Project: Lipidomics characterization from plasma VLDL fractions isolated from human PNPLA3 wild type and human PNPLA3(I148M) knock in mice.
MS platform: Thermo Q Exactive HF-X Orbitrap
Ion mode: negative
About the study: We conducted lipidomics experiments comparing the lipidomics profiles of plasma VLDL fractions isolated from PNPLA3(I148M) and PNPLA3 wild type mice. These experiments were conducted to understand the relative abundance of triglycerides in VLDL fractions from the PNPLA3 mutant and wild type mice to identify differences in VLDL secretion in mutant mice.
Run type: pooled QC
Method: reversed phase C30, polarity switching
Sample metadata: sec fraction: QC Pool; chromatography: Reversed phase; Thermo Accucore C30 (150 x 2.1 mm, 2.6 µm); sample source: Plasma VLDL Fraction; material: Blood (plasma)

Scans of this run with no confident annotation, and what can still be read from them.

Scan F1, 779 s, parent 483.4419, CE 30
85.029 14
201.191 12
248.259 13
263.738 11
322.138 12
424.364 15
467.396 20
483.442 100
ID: Ion formula probably C30H59O4-. The spectrum may be mixed.

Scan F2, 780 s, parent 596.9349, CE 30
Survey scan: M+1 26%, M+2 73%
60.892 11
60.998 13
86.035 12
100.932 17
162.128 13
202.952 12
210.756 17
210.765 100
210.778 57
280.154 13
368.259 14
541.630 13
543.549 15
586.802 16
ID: Likely inorganic or metal-containing ion.

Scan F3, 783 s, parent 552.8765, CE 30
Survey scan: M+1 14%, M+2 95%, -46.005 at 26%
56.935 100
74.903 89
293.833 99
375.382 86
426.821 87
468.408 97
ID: Likely inorganic or metal-containing ion.

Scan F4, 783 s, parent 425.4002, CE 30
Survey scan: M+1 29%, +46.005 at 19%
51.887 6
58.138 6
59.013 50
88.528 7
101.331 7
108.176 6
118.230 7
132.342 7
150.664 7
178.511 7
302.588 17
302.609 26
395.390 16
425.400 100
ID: The ion is C27H53O3-.

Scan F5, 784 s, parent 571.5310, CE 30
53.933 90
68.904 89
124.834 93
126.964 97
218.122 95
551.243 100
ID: Likely inorganic or metal-containing ion. The spectrum may be mixed.

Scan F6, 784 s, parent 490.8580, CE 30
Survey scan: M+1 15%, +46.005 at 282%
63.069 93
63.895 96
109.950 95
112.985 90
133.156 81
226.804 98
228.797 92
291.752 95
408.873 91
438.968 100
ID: Likely inorganic or metal-containing ion.

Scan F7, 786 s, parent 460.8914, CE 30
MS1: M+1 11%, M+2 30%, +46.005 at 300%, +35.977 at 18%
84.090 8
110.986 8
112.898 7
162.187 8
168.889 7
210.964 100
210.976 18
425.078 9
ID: Likely inorganic or metal-containing ion.

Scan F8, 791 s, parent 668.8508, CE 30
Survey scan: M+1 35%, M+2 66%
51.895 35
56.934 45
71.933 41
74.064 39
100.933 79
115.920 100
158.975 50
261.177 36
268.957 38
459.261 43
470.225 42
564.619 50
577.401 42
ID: Likely inorganic or metal-containing ion.

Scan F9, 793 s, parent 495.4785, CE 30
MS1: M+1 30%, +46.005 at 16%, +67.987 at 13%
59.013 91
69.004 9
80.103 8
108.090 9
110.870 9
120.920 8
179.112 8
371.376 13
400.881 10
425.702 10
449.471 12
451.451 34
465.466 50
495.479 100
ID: Losses from the precursor: CH2O to 465.466, CH2O2 to 449.471. No formula scored well. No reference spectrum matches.

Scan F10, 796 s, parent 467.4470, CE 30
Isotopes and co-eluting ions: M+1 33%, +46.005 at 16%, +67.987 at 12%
59.013 84
87.044 17 C4H7O2-
115.075 6 C6H11O2-
193.010 5
211.098 5
212.836 24
287.048 5
405.410 6 C28H53O-
421.441 5 C29H57O-
423.421 82 C28H55O2-
437.436 45 C29H57O2-
441.131 6
453.406 5
467.446 100 C30H59O3- (precursor)
ID: The ion is C30H59O3-. Class: Fatty Acyls.

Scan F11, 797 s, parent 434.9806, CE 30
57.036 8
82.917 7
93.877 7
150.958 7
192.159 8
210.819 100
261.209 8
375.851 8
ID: Likely inorganic or metal-containing ion.

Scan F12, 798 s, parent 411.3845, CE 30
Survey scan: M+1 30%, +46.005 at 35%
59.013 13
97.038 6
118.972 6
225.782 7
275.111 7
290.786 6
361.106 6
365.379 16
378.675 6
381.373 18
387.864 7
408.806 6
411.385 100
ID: Ion formula probably C26H51O3-.

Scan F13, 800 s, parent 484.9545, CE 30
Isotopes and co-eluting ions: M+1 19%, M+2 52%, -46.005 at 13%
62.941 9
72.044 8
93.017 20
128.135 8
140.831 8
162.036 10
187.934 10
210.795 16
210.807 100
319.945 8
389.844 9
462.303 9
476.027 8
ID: Likely inorganic or metal-containing ion.

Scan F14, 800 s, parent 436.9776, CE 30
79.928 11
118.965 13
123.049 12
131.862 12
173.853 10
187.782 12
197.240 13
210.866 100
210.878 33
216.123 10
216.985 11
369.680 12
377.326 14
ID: Likely inorganic or metal-containing ion.

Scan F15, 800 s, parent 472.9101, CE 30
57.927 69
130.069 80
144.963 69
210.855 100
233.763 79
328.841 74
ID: Likely inorganic or metal-containing ion. The spectrum may be mixed.

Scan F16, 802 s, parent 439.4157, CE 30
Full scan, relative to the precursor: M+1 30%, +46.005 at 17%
59.013 40 C2H3O2-
62.914 4
63.983 4
79.045 4
87.044 11 C4H7O2-
94.051 4
123.051 4
211.205 4
253.874 4
389.268 4
393.412 9
395.390 42 C26H51O2-
409.405 37 C27H53O2-
439.416 100 C28H55O3- (precursor)
ID: Ion formula probably C28H55O3-. The call may need more than this one scan.

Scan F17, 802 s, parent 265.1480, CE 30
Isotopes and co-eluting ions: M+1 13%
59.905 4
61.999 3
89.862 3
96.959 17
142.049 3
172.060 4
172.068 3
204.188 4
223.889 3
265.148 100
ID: Ion formula probably C12H25O4S-.

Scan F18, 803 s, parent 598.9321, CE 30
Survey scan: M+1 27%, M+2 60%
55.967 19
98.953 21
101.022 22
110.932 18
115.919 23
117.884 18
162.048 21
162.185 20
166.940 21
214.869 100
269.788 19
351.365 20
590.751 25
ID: Likely inorganic or metal-containing ion.

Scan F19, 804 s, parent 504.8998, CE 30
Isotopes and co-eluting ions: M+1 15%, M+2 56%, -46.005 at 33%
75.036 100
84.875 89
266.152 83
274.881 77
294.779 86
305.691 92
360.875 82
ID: Likely inorganic or metal-containing ion.

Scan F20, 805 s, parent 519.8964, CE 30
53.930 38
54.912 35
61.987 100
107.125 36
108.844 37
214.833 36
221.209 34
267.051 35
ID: Likely inorganic or metal-containing ion. The spectrum may be mixed.

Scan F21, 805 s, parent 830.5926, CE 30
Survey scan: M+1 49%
279.233 100 C18H31O2-
283.264 36 C18H35O2-
ID: Likely the lipid PC 36:2 (C44H84NO8P, [M+HCOO]-).

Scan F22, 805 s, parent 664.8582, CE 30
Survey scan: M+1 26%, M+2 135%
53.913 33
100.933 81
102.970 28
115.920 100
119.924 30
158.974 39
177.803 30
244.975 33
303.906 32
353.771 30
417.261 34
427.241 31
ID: Likely inorganic or metal-containing ion.

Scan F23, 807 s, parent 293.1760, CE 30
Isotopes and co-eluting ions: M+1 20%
71.013 9
93.016 7
113.856 6
193.159 15 C13H21O-
210.910 75
220.147 29 C14H20O2-•
221.154 84 C14H21O2-
236.105 100 C13H16O4-•
242.752 6
246.973 7
249.185 7 C16H25O2-
249.925 6
274.881 23
293.180 27
ID: Ion C17H25O4-, likely [M-H]- of C17H26O4; structure open. Class: Prenol lipids. This scan alone may not settle the call.

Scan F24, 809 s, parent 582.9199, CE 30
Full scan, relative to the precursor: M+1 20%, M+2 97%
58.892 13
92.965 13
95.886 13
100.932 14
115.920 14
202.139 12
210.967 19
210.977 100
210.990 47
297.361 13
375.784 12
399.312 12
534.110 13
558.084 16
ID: Likely inorganic or metal-containing ion.

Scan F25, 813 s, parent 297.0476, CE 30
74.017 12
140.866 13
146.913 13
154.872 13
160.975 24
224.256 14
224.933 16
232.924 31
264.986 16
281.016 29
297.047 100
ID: Likely inorganic or metal-containing ion. The spectrum may be mixed.

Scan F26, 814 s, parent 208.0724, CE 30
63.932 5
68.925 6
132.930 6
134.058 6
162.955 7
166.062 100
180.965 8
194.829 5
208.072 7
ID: Losses from the precursor: C2H2O to 166.062. Candidate ion formulas, none certain: C9H10N3O3- (score 0.23, explains 37%). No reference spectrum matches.

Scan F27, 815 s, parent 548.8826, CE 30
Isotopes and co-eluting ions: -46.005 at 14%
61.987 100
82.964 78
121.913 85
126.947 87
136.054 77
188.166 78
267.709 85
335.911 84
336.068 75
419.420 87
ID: Likely inorganic or metal-containing ion.

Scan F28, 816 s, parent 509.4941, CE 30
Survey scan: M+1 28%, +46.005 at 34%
59.013 100 C2H3O2-
91.021 6
222.111 6
246.774 7
271.293 6
465.468 7
479.484 42
509.494 68 C33H65O3- (precursor)
ID: Ion formula probably C33H65O3-.

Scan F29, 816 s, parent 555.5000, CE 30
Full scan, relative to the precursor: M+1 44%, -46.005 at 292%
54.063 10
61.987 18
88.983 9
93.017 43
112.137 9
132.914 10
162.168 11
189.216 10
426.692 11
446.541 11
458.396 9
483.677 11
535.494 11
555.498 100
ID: Ion formula probably C34H67O5-. Another ion of the same compound would help confirm this. Much of the strong signal is not assigned to this ion.
